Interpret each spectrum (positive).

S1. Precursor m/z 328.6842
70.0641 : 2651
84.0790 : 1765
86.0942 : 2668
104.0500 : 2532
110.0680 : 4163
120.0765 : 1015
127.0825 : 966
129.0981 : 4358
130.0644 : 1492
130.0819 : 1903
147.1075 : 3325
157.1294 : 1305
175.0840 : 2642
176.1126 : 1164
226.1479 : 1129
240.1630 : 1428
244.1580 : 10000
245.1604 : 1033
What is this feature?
Fragments with one fitting formula: 104.0500 C7H6N+, 70.0641 C4H8N+. Possible markers: 70.0641 (proline immonium). RT 3.1 min.

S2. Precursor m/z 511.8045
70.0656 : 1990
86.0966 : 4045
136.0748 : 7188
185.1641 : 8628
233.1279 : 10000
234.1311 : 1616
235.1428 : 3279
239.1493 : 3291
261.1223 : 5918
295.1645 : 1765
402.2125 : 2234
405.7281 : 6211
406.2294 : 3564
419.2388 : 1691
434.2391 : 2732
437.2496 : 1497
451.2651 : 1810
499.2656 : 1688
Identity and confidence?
Fragments with one fitting formula: 86.0966 C5H12N+, 70.0656 C4H8N+. Possible markers: 86.0966 (leucine or isoleucine immonium), 70.0656 (proline immonium). RT 3.8 min.

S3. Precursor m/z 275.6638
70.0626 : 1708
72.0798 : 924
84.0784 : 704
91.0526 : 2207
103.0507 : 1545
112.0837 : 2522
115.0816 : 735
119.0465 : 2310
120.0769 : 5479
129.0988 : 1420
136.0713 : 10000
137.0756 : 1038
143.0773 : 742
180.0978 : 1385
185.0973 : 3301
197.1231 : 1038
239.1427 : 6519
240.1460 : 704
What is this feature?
Fragments with one fitting formula: 72.0798 C4H10N+. RT 2.8 min.

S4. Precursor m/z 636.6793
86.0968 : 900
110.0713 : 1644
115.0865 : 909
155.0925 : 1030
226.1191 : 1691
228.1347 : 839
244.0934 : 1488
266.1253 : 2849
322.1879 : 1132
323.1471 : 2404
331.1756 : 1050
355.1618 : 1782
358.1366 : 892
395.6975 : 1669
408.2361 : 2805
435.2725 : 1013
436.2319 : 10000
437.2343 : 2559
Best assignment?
Fragments with one fitting formula: 115.0865 C5H11N2O+, 86.0968 C5H12N+. RT 4.0 min.

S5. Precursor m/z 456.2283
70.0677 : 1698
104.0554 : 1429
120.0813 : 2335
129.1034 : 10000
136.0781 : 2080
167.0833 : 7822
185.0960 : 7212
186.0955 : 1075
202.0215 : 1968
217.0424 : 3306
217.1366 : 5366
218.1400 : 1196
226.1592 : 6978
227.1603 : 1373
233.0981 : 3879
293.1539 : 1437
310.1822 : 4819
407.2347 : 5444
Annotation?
Unassigned. RT 3.4 min.

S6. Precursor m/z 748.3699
104.0528 : 1103 C4H10NS+
175.1073 : 699 C7H15N2O3+
183.1489 : 6196 C10H19N2O+
184.1518 : 762
185.0918 : 1771 C8H13N2O3+
203.1022 : 1489 C8H15N2O4+
205.0972 : 1613 C11H13N2O2+
211.1437 : 6035 C11H19N2O2+
212.1461 : 739
314.1169 : 750
316.1321 : 1516
318.1809 : 2839 C17H24N3O3+
342.1848 : 1102
415.2336 : 10000
416.2364 : 2842
431.1954 : 936
546.2744 : 1498
748.3694 : 832 C35H54N7O9S+ precursor
What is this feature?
Tentatively CSCCC(NC(=O)C(NC(=O)C(N)C(C)O)C(C)O)C(=O)N1CCCC1C(=O)NC(CC(C)C)C(=O)NC(Cc1c[nH]c2ccccc12)C(=O)O or a related isomer (C35H53N7O9S, [M+H]+). Confidence 0.56. RT 3.9 min.
Ranked candidates for C35H53N7O9S [M+H]+: CSCCC(NC(=O)C(NC(=O)C(N)C(C)O)C(C)O)C(=O)N1CCCC1C(=O)NC(CC(C)C)C(=O)NC(Cc1c[nH]c2ccccc12)C(=O)O (0.56) | CCC(C)C(NC(=O)C1CCCN1C(=O)C(CCSC)NC(=O)C(NC(=O)C(N)C(C)O)C(C)O)C(=O)NC(Cc1c[nH]c2ccccc12)C(=O)O (in silico) (0.05) | not listed (0.39)

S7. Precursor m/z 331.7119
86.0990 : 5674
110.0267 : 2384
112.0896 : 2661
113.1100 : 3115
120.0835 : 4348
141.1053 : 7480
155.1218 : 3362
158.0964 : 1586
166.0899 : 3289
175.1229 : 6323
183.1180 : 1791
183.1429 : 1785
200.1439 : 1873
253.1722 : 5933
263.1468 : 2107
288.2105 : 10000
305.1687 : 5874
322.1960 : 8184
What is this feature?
No confident match or formula. RT 3.5 min.

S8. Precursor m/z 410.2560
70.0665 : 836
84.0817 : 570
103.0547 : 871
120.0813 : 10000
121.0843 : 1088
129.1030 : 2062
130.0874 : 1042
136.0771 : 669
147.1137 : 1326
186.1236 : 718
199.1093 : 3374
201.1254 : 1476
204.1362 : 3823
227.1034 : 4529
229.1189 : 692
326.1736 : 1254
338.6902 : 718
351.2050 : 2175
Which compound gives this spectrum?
Fragments with one fitting formula: 130.0874 C6H12NO2+, 103.0547 C8H7+, 84.0817 C5H10N+. RT 3.4 min.

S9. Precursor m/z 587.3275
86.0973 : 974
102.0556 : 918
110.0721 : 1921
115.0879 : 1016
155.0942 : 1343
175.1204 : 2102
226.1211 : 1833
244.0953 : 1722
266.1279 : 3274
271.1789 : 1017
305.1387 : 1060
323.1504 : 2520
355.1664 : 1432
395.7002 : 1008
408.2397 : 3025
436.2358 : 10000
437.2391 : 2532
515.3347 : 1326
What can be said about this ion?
Fragments with one fitting formula: 102.0556 C4H8NO2+, 86.0973 C5H12N+. RT 3.6 min.

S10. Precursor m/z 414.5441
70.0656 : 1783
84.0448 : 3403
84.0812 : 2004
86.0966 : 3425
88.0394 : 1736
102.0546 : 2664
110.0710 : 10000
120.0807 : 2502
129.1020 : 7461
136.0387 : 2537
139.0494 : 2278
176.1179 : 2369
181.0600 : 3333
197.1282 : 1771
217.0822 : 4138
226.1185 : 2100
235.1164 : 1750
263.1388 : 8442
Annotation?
Fragments with one fitting formula: 102.0546 C4H8NO2+, 88.0394 C3H6NO2+, 86.0966 C5H12N+, 84.0812 C5H10N+, 84.0448 C4H6NO+, 70.0656 C4H8N+. Possible markers: 86.0966 (leucine or isoleucine immonium), 84.0812 (lysine or pipecolate immonium), 84.0448 (glutamate or glutamine fragment). RT 3.3 min.

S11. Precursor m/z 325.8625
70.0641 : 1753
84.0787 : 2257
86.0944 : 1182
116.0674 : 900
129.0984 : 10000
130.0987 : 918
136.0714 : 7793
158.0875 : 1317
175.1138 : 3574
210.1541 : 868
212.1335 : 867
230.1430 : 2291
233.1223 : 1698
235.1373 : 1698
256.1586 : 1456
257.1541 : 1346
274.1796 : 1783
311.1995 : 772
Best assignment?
Fragments with one fitting formula: 70.0641 C4H8N+. Possible markers: 70.0641 (proline immonium). RT 2.9 min.

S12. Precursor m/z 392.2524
86.0966 : 1603 C5H12N+
103.0529 : 233
120.0799 : 10000
121.0828 : 964
132.1018 : 216
233.1630 : 1432 C14H21N2O+
234.1673 : 227
245.1858 : 353
What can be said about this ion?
Tentatively Phe-Leu-Ile, CCC(C)C(NC(=O)C(CC(C)C)NC(=O)C(N)Cc1ccccc1)C(=O)O or a related isomer (C21H33N3O4, [M+H]+). Class: Polypeptides. Confidence 0.53. RT 3.8 min.

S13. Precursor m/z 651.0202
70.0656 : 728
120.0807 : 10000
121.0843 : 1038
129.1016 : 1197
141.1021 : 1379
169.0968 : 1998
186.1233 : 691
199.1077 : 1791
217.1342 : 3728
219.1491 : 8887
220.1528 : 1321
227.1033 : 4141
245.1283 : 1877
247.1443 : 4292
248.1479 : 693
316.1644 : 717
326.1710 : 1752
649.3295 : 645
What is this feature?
Fragments with one fitting formula: 70.0656 C4H8N+. RT 4.0 min.

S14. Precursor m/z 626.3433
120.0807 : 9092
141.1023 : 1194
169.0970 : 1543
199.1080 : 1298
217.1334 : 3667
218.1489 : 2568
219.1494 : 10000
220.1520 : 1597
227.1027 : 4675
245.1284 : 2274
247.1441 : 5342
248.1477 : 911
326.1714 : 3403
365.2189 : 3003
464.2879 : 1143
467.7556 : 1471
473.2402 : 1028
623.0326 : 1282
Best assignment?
Neutral losses: C6H10O5 to 464.2879. RT 4.1 min.

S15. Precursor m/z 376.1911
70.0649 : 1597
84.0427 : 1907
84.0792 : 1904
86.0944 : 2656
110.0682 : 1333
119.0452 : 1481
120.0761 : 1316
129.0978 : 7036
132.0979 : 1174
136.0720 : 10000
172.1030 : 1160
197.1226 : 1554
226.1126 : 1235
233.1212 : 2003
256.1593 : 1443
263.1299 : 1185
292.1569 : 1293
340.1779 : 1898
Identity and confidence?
Fragments with one fitting formula: 70.0649 C4H8N+. Possible markers: 70.0649 (proline immonium). RT 3.2 min.

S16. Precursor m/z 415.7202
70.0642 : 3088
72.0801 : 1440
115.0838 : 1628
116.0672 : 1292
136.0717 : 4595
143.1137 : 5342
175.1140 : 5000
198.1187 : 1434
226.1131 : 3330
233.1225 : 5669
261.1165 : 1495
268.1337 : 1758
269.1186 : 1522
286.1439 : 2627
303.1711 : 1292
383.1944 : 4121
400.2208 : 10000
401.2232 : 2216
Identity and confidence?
Fragments with one fitting formula: 72.0801 C4H10N+, 70.0642 C4H8N+. Possible markers: 70.0642 (proline immonium). RT 2.5 min.

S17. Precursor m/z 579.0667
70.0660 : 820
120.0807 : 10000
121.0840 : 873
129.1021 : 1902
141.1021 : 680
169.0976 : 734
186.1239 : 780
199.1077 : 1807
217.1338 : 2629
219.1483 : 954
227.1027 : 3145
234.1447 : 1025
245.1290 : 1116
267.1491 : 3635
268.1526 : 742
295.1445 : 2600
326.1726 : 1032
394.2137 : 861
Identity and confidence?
Fragments with one fitting formula: 70.0660 C4H8N+. RT 4.1 min.

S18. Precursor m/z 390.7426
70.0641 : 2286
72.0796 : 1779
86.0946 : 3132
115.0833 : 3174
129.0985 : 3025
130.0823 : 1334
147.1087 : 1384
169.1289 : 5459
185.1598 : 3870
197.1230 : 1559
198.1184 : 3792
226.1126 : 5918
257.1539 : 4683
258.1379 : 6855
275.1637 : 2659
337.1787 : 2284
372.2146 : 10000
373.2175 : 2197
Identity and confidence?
Fragments with one fitting formula: 72.0796 C4H10N+, 70.0641 C4H8N+. Possible markers: 70.0641 (proline immonium). RT 2.8 min.

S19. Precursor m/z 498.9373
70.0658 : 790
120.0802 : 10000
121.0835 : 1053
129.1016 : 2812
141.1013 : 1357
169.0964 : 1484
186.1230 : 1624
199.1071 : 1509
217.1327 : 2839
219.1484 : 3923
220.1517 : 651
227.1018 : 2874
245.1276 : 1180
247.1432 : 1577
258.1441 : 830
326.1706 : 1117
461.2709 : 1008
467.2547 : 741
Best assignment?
Fragments with one fitting formula: 70.0658 C4H8N+. RT 3.8 min.

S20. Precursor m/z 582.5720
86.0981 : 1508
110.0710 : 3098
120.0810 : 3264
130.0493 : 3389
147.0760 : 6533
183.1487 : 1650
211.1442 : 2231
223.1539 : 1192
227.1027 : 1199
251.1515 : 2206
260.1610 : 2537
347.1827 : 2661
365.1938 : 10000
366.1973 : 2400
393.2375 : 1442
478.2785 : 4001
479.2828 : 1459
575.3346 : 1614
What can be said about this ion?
Fragments with one fitting formula: 147.0760 C5H11N2O3+, 130.0493 C5H8NO3+. RT 4.3 min.

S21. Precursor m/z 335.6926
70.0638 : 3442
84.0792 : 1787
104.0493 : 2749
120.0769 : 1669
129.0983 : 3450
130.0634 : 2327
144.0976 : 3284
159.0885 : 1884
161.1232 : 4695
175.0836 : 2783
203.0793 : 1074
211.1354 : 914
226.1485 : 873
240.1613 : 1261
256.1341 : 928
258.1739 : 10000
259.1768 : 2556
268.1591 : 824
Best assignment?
Fragments with one fitting formula: 104.0493 C7H6N+, 70.0638 C4H8N+. Possible markers: 70.0638 (proline immonium). RT 2.8 min.

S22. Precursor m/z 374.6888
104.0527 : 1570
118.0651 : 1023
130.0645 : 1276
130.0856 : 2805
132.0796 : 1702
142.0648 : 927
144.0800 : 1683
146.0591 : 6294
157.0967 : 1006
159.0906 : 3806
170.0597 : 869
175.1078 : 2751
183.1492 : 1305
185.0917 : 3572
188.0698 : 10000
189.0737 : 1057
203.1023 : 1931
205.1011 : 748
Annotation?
Fragments with one fitting formula: 142.0648 C10H8N+, 118.0651 C8H8N+. RT 3.9 min.

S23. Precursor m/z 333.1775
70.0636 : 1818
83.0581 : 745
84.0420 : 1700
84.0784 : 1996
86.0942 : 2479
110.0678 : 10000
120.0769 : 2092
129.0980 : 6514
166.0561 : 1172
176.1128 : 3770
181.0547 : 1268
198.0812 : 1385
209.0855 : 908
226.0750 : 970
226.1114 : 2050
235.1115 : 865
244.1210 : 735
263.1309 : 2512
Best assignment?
Ion formula probably C16H26N2NaO4+. This ion alone may not settle the call. RT 3.0 min.

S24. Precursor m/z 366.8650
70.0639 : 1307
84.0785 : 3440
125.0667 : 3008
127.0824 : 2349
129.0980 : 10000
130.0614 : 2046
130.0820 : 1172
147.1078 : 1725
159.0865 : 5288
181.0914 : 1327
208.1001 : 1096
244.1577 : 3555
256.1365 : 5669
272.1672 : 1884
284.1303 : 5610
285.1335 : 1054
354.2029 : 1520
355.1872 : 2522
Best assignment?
Fragments with one fitting formula: 70.0639 C4H8N+. RT 3.0 min.

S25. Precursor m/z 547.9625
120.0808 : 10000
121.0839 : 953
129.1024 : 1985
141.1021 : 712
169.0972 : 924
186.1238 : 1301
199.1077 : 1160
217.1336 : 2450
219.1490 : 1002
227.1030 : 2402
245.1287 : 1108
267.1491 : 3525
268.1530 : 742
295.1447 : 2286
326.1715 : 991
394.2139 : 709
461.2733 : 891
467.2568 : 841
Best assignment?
No annotation. RT 4.1 min.

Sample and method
Sample origin: Mus musculus
MS platform: impact
Method: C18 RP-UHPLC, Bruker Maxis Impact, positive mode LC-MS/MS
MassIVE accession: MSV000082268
